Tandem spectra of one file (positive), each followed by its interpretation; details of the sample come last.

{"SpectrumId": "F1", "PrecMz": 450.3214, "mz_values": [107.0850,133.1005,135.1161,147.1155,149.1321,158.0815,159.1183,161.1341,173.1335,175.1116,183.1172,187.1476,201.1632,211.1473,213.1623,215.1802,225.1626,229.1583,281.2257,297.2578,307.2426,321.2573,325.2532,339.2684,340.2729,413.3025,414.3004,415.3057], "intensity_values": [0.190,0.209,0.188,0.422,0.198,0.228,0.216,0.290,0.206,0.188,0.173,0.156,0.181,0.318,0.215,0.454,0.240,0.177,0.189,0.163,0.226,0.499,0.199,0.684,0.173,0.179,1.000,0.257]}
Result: Likely Glycoursodeoxycholic acid, CC(CCC(=O)NCC(=O)O)C1CCC2C3C(O)CC4CC(O)CCC4(C)C3CCC12C (C26H43NO5, [M+H]+). Confidence 0.80. RT 5.6 min.
Structure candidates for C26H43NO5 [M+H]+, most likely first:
80% Glycoursodeoxycholic acid, CC(CCC(=O)NCC(=O)O)C1CCC2C3C(O)CC4CC(O)CCC4(C)C3CCC12C
3% glycodeoxycholic acid, CC(CCC(=O)NCC(=O)O)C1CCC2C3CCC4CC(O)CCC4(C)C3CC(O)C12C
17% none of these
Fragment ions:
414.3004 C26H40NO3+ loss of 2 H2O
339.2684 C24H35O+
325.2532 C23H33O+
321.2573 C24H33+
307.2426 C23H31+
297.2578 C22H33+
229.1583 C16H21O+
215.1802 C16H23+
211.1473 C16H19+
201.1632 C15H21+
187.1476 C14H19+
183.1172 C14H15+
175.1116 C12H15O+
173.1335 C13H17+
158.0815 C7H12NO3+ (piece *C(C)CCC(=O)NCC(=O)O)
149.1321 C11H17+
135.1161 C10H15+
133.1005 C10H13+
107.0850 C8H11+

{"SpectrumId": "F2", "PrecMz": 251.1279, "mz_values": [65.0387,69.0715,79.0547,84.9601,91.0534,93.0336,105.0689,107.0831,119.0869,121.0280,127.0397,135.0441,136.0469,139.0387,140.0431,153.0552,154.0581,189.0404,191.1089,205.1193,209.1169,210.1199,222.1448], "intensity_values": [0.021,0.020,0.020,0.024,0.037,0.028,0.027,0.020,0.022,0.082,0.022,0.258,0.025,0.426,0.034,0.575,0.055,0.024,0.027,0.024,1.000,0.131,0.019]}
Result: C14H19O4+; most likely C14H18O4 as [M+H]+. No structure assigned. Confidence 0.79. RT 5.6 min.
Fragment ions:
209.1169 C12H17O3+ loss of C2H2O
153.0552 C8H9O3+ loss of C6H10O
139.0387 C7H7O3+
135.0441 C8H7O2+
121.0280 C7H5O2+

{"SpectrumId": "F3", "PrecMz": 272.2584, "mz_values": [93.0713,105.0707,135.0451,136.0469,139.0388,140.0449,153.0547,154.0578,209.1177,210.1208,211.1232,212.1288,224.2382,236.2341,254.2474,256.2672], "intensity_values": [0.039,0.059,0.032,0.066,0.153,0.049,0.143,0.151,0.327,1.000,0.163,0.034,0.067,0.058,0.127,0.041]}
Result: Losses from the precursor: H2O to 254.2474. Formula: undetermined. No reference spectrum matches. RT 5.6 min.

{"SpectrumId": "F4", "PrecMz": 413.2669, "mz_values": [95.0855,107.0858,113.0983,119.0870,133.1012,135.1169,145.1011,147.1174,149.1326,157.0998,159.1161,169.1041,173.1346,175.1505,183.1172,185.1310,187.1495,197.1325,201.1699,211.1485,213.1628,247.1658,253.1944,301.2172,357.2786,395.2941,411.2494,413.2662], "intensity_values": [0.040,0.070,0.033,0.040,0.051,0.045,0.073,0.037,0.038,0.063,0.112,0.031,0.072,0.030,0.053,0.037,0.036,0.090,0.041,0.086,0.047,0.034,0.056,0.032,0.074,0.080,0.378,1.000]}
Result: Tentative composition C24H38NaO4+. Confidence 0.84. RT 5.6 min.
Structure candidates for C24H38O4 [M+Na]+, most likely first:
27% Apocholic acid, CC(CCC(=O)O)C1CCC2=C3CCC4CC(O)CCC4(C)C3CC(O)C21C
73% none of these
Fragment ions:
413.2662 C24H38NaO4+ (precursor)
301.2172 C20H29O2+
253.1944 C19H25+
211.1485 C16H19+
197.1325 C15H17+
183.1172 C14H15+
159.1161 C12H15+
149.1326 C11H17+
147.1174 C11H15+
145.1011 C11H13+
135.1169 C10H15+
133.1012 C10H13+
107.0858 C8H11+
95.0855 C7H11+

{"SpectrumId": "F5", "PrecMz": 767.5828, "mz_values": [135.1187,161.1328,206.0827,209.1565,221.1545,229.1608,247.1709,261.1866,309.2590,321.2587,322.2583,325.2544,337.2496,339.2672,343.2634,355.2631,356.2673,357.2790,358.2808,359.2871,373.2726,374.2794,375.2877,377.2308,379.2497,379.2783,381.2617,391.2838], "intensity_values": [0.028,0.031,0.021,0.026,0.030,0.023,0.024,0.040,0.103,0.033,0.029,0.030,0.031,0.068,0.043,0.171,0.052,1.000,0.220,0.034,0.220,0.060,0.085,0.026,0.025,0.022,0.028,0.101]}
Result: [M+H]+ of C48H78O7; a weak lead is CC(CCC(=O)OC1CCC2(C)C(C1)CC(O)C1C2CCC2(C)C(C(C)CCC(=O)O)CCC12)C1CCC2C3C(O)CC4CC(O)CCC4(C)C3CCC12C or something close to it. Likely class: Steroids and steroid derivatives. Confidence 0.52. RT 5.8 min.
Structure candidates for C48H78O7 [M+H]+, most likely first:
10% CC(CCC(=O)OC1CCC2(C)C(CCC3C2CC(O)C2(C)C(C(C)CCC(=O)O)CCC32)C1)C1CCC2C3CCC4CC(O)CCC4(C)C3CC(O)C12C
10% CC(CCC(=O)OC1CCC2(C)C(C1)CC(O)C1C2CCC2(C)C(C(C)CCC(=O)O)CCC12)C1CCC2C3C(O)CC4CC(O)CCC4(C)C3CCC12C
4% CC(CCC(=O)O)C1CCC2C3C(O)CC4CC(OC(=O)CCC(C)C5CCC6C7CCC8CC(O)CCC8(C)C7CC(O)C56C)CCC4(C)C3CCC12C
3% CC(CCC(=O)OC1CCC2(C)C(CCC3C2CC(O)C2(C)C(C(C)CCC(=O)O)CCC32)C1)C1CCC2C3C(O)CC4CC(O)CCC4(C)C3CCC12C
73% none of these
Fragment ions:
391.2838 C24H39O4+
357.2790 C24H37O2+
355.2631 C24H35O2+
343.2634 C23H35O2+
309.2590 C23H33+

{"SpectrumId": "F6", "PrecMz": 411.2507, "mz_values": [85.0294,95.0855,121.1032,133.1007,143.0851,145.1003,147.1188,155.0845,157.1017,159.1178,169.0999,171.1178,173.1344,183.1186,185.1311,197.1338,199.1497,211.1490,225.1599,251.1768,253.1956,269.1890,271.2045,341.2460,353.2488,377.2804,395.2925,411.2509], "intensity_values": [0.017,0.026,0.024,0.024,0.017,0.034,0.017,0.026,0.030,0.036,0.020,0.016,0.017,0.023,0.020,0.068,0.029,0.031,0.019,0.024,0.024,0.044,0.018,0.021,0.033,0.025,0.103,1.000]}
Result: Composition C24H36NaO4+; not identified further. A better scan would help confirm this. RT 5.9 min.

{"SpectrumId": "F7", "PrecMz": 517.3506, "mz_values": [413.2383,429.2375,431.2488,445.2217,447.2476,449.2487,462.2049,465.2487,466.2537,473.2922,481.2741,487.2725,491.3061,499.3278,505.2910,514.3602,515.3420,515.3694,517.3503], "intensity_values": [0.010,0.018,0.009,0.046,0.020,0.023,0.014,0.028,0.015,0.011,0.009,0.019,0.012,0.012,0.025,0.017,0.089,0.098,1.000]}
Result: Tentative composition C29H50NaO6+. A better scan would help confirm this. RT 5.9 min.

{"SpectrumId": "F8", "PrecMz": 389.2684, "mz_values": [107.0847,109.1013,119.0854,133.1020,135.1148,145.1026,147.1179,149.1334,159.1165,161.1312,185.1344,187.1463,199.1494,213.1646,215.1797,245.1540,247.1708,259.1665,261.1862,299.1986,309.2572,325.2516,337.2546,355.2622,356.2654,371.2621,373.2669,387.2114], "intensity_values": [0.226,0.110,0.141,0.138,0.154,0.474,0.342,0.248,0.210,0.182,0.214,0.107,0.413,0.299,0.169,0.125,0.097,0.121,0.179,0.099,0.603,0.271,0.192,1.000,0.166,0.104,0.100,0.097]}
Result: Composition C24H37O4+; not identified further. RT 5.9 min.

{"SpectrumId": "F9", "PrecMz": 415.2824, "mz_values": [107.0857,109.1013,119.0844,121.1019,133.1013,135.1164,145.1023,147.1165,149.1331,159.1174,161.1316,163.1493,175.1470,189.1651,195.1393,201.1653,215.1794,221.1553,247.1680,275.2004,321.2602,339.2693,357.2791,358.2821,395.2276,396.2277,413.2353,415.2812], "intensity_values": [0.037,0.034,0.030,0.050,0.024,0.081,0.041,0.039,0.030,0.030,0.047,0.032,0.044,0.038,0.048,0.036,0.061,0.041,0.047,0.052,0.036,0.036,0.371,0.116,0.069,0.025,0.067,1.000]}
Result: Likely Deoxycholic acid, CC(CCC(=O)O)C1CCC2C3CCC4CC(O)CCC4(C)C3CC(O)C12C or a close isomer (C24H40O4, [M+Na]+). Likely class: Steroids and steroid derivatives. A better scan would help confirm this. Confidence 0.83. RT 6.1 min.
Structure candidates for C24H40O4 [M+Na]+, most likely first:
31% Deoxycholic acid, CC(CCC(=O)O)C1CCC2C3CCC4CC(O)CCC4(C)C3CC(O)C12C
8% CC(CCC(=O)O)C1CCC2C3CCC4CC(O)CCC4(C)C3C(O)CC12C
4% CC(CCC(=O)O)C1CC(O)C2C3CCC4CC(O)CCC4(C)C3CCC12C
3% Avideoxycholic acid, CC(CCC(=O)O)C1C(O)CC2C3CCC4CC(O)CCC4(C)C3CCC21C
3% 1beta,3alpha-Dihydroxy-5beta-cholan-24-oic Acid, CC(CCC(=O)O)C1CCC2C3CCC4CC(O)CC(O)C4(C)C3CCC12C
51% none of these
Fragment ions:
415.2812 C24H40NaO4+ (precursor)
357.2791 C24H37O2+ loss of H3NaO2
339.2693 C24H35O+ loss of H5NaO3
275.2004 C18H27O2+
247.1680 C14H24NaO2+
215.1794 C16H23+
159.1174 C12H15+
149.1331 C11H17+
147.1165 C11H15+
135.1164 C10H15+
133.1013 C10H13+
121.1019 C9H13+
109.1013 C8H13+
107.0857 C8H11+

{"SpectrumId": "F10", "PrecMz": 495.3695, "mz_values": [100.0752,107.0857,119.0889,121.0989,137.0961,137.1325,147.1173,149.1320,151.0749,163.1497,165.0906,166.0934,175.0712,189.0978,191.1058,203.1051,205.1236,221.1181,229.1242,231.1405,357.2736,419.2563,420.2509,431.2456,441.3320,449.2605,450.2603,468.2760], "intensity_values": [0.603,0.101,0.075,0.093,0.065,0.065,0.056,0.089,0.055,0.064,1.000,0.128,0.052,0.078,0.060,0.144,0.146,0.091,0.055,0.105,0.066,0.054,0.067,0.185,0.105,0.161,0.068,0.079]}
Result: Composition C29H51O6+; not identified further. A better scan would help confirm this. RT 6.1 min.

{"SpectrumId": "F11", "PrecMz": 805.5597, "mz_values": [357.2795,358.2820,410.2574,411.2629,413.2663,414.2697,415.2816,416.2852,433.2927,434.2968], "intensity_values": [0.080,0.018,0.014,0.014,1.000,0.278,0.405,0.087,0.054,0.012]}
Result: [M+Na]+ of C48H78O8; a weak lead is CC(CCC(=O)O)C1CCC2C3C(O)CC4CC(OC(=O)CCC(C)C5CCC6C7C(O)CC8CC(O)CCC8(C)C7CC(O)C56C)CCC4(C)C3CCC12C or something close to it. This ion alone may not settle the call. Confidence 0.51. RT 6.2 min.
Fragment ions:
433.2927 C24H42NaO5+
415.2816 C24H40NaO4+
413.2663 C24H38NaO4+
357.2795 C24H37O2+

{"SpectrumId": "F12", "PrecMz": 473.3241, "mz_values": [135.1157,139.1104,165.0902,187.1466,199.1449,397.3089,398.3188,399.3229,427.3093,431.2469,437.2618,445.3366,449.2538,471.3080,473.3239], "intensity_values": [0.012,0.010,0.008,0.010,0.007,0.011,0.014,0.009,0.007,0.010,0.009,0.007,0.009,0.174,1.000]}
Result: Composition C27H46NaO5+; not identified further. RT 6.2 min.

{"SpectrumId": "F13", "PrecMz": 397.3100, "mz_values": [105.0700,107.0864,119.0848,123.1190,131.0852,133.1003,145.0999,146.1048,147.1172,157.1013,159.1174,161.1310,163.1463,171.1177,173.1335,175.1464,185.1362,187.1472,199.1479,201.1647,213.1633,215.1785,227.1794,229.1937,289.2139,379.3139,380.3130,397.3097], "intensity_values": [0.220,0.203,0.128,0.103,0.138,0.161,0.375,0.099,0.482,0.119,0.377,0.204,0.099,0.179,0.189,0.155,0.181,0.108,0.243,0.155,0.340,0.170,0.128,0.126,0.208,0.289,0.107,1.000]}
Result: C27H41O2+; most likely C27H44O4 as [M+H-2H2O]+. No structure assigned. Likely class: Steroids and steroid derivatives. Confidence 0.76. RT 6.2 min.
Fragment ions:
397.3097 C27H41O2+ (precursor)
227.1794 C17H23+
213.1633 C16H21+
201.1647 C15H21+
199.1479 C15H19+
173.1335 C13H17+
171.1177 C13H15+
159.1174 C12H15+
157.1013 C12H13+
147.1172 C11H15+
133.1003 C10H13+
131.0852 C10H11+
119.0848 C9H11+
107.0864 C8H11+
105.0700 C8H9+

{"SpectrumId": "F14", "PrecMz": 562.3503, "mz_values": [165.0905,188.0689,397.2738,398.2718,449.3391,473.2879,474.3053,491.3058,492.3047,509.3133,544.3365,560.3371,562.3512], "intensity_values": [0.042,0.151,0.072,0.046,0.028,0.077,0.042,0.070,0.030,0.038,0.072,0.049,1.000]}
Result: Likely Phe-DCA, CC(CCC(=O)NC(Cc1ccccc1)C(=O)O)C1CCC2C3CCC4CC(O)CCC4(C)C3CC(O)C12C or a close isomer (C33H49NO5, [M+Na]+). RT 6.4 min.

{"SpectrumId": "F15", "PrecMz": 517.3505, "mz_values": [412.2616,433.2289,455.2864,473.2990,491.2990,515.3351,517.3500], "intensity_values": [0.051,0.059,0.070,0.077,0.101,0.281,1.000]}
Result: Tentative composition C29H50NaO6+. RT 6.4 min.

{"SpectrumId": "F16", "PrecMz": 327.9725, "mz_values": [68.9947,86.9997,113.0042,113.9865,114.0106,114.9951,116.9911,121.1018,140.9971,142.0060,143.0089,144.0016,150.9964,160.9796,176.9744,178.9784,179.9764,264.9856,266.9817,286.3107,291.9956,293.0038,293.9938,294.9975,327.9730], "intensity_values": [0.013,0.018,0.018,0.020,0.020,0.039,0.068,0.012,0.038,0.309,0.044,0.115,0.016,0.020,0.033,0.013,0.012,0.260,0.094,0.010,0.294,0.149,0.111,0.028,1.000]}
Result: C9H6Cl2F6NO+; most likely C9H5Cl2F6NO as [M+H]+. No structure assigned. Confidence 0.89. RT 6.5 min.
Structure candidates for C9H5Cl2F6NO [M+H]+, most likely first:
48% 2,5-dichloro-4-(1,1,2,3,3,3-hexafluoropropoxy)aniline, Nc1cc(Cl)c(OC(F)(F)C(F)C(F)(F)F)cc1Cl
3% Nc1c(Cl)cc(OC(F)(F)C(F)C(F)(F)F)cc1Cl (in silico)
49% none of these
Fragment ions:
327.9730 C9H6Cl2F6NO+ (precursor)
293.0038 C9H6ClF6NO+•
291.9956 C9H5ClF6NO+ loss of HCl
264.9856 C8H4ClF6O+ loss of CH2ClN
176.9744 C6H5Cl2NO+•
142.0060 C6H5ClNO+
114.9951 C5H4ClO+
114.0106 C5H5ClN+
113.9865 C2H6Cl2N+
86.9997 C4H4Cl+
68.9947 CF3+

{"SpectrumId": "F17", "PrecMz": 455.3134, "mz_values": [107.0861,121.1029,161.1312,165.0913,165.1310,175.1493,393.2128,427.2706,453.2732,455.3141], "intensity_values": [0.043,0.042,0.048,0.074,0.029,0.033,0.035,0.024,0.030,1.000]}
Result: Tentative composition C27H44NaO4+. A better scan would help confirm this. RT 6.7 min.

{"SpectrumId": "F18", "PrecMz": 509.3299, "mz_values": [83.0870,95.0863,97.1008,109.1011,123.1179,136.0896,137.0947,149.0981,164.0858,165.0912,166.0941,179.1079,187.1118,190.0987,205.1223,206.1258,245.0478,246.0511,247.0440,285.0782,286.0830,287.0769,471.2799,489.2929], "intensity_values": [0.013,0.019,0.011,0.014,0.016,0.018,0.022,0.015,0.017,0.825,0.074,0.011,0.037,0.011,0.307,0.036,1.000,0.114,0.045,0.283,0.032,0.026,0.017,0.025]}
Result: C29H49O5S+; most likely C29H48O5S as [M+H]+. No structure assigned. Confidence 0.88. RT 6.7 min.
Structure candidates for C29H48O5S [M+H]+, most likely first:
10% Cc1c(C)c2c(c(C)c1OS(=O)(=O)O)CCC(C)(C=CCC(C)CCCC(C)CCCC(C)C)O2 (in silico)
90% none of these
Fragment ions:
245.0478 C10H13O5S+
205.1223 C13H17O2+
165.0912 C10H13O2+

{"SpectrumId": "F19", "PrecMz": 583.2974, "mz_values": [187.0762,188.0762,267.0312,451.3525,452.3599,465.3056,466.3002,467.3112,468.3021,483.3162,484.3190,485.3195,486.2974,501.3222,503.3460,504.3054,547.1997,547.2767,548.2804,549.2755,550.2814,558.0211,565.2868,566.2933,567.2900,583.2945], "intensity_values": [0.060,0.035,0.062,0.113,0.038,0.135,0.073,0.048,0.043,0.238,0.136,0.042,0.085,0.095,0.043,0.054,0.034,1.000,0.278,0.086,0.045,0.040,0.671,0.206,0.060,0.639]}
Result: Losses from the precursor: H2O to 565.2868, 2 H2O to 547.2767. Formula: undetermined. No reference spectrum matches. RT 6.7 min.

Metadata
Species: Acinonyx jubatus
MS platform: maXis
Study design: Fecal metabolomes of captive cheetahs were profiled during a planned diet change, as part of a study of cheetah liver necrosis syndrome.
This injection: method: C18 UHPLC, maXis Q-TOF, positive mode; treatment: diet transition phase 2; extract: 50% methanol; material: feces
Title: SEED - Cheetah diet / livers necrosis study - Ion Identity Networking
